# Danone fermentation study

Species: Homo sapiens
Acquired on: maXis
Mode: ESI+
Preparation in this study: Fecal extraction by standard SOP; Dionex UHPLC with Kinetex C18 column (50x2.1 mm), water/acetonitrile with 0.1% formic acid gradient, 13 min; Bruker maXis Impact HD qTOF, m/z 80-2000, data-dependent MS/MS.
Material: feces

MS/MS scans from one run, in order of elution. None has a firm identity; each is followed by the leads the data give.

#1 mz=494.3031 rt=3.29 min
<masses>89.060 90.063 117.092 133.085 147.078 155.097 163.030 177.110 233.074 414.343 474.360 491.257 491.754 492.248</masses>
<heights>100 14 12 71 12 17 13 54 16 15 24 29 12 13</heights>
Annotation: Small ions: 89.060 C4H9O2+. Often a marker: 89.060 (polyethylene glycol unit); isomers are possible.

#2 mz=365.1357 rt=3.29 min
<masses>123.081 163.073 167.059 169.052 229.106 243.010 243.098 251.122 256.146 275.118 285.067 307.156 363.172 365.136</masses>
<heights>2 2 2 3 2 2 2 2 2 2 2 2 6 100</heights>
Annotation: Best ion formula, uncertain: C20H22NaO5+. This scan alone may not settle the call.

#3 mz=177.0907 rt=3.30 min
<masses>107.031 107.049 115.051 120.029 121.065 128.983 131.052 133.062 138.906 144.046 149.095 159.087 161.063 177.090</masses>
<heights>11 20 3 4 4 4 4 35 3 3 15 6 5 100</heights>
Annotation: Composition C11H13O2+; not identified further.

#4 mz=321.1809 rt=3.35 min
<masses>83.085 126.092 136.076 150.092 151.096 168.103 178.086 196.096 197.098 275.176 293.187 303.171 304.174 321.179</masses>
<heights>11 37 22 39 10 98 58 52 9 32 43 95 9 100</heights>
<ion>"C6H11+" "" "C8H10NO+ (loss of C9H15NO3)" "C9H12NO+ (loss of C8H13NO3)" "" "" "C10H12NO2+ (loss of C7H13NO2)" "C10H14NO3+ (loss of C7H11NO)" "" "C16H23N2O2+ (loss of CH2O2)" "C16H25N2O3+ (loss of CO)" "C17H23N2O3+ (loss of H2O)" "" "C17H25N2O4+ precursor"</ion>
Annotation: C17H25N2O4+; most likely C17H24N2O4 as [M+H]+. No structure assigned.

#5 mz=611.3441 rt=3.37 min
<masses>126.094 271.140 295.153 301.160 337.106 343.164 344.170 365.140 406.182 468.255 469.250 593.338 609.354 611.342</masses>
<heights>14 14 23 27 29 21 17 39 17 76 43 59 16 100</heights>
<ion>"" "C11H19N4O4+" "C16H23O5+" "" "C20H17O5+" "C19H23N2O4+" "C16H26NO7+" "" "" "C22H36N4O7+•" "" "" "" "C33H47N4O7+ precursor"</ion>
Annotation: C33H47N4O7+; most likely C33H46N4O7 as [M+H]+. No structure assigned. This scan alone may not settle the call.

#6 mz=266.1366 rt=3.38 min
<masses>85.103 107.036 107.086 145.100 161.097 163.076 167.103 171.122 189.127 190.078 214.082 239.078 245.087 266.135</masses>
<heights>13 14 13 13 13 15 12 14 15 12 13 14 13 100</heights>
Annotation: Composition C12H21NNaO4+; not identified further. Another ion of the same compound would help confirm this.

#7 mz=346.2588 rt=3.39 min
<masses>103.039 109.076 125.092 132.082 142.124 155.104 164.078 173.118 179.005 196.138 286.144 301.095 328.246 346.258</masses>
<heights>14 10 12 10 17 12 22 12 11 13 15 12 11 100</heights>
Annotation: Best ion formula, uncertain: C18H36NO5+. This scan alone may not settle the call.

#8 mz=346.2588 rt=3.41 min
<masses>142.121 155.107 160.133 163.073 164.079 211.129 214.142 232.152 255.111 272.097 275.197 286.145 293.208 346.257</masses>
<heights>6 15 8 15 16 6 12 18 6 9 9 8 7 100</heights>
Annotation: Best ion formula, uncertain: C18H36NO5+. This scan alone may not settle the call.

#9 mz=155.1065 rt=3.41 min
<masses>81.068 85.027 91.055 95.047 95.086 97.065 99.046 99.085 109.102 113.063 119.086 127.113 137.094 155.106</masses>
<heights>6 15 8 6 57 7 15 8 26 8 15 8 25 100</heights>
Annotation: Composition C9H15O2+; not identified further. This scan alone may not settle the call.

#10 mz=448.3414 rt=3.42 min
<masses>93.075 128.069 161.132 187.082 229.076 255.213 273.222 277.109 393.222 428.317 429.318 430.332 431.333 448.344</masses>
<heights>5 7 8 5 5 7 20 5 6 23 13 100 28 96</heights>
<ion>"" "C6H10NO2+" "C12H17+" "" "" "" "C19H29O+ (loss of C8H17NO3)" "" "" "" "" "C27H44NO3+ (loss of H2O)" "" "C27H46NO4+ precursor"</ion>
Annotation: Composition C27H46NO4+; not identified further. This scan alone may not settle the call.

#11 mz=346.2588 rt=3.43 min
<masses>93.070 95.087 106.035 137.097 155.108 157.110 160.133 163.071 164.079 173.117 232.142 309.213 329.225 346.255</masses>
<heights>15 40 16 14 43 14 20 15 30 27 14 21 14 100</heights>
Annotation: Small ions: 173.117 C9H17O3+, 160.133 C8H18NO2+, 93.070 C7H9+.

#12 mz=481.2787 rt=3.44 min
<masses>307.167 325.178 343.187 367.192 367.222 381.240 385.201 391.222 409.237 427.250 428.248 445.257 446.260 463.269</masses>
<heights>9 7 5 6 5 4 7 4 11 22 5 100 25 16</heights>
<ion>"" "" "" "" "" "C25H33O3+ (loss of CH8O5)" "C23H29O5+ (loss of C3H12O3)" "" "C26H33O4+ (loss of H8O4)" "" "" "C26H37O6+ (loss of 2 H2O)" "" "C26H39O7+ (loss of H2O)"</ion>
Annotation: Best ion formula, uncertain: C26H41O8+.

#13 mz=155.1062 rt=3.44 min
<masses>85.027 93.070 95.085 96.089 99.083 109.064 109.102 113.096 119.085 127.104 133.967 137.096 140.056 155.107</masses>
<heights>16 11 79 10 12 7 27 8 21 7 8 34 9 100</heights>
<ion>"C4H5O2+ (loss of C5H10)" "C7H9+ (loss of C2H6O2)" "C7H11+ (loss of C2H4O2)" "" "" "C7H9O+ (loss of C2H6O)" "" "C7H13O+ (loss of C2H2O)" "C9H11+ (loss of 2 H2O)" "" "" "C9H13O+ (loss of H2O)" "" "C9H15O2+ precursor"</ion>
Annotation: C9H15O2+; most likely C9H14O2 as [M+H]+. No structure assigned. This scan alone may not settle the call.
Candidates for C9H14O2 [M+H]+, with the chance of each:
5-pent-1-enyloxolan-2-one, CCCC=CC1CCC(=O)O1 (0.13)
5-(3-methylbut-1-enyl)oxolan-2-one, CC(C)C=CC1CCC(=O)O1 (0.04)
other (0.83)

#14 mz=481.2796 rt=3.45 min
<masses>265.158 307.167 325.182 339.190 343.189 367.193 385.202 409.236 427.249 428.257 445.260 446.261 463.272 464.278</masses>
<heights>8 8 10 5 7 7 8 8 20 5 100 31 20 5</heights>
<ion>"" "" "" "" "" "" "C23H29O5+ (loss of C3H12O3)" "C26H33O4+ (loss of H8O4)" "C26H35O5+ (loss of 3 H2O)" "" "C26H37O6+ (loss of 2 H2O)" "" "" ""</ion>
Annotation: Best ion formula, uncertain: C26H41O8+.

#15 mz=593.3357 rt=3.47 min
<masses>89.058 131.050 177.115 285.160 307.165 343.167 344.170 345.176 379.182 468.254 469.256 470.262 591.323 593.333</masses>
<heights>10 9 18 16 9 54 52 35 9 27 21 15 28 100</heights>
<ion>"" "" "C11H15NO+•" "C17H21N2O2+" "C16H23N2O4+" "C22H21N3O+•" "C14H24N4O6+•" "C14H25N4O6+" "" "C31H34NO3+ (loss of C2H11N3O3)" "" "C26H36N3O5+ (loss of C7H9NO)" "" "C33H45N4O6+ precursor"</ion>
Annotation: C33H45N4O6+; most likely C33H44N4O6 as [M+H]+. No structure assigned. Likely class: Tetrapyrroles and derivatives. This scan alone may not settle the call.
Candidates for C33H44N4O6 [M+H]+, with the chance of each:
CCC1=C(C)C(=O)NC1CC1=NC(=Cc2[nH]c(CC3NC(=O)C(CC)C3C)c(C)c2CCC(=O)O)C(CCC(=O)O)=C1C (in silico) (0.10)
CCC=C(C)C(Cc1[nH]c(C=C2N=C(CC3NC(=O)C(C)=C3CC)C(C)=C2CCC(=O)O)c(CCC(=O)O)c1C)NC=O (0.03)
other (0.87)
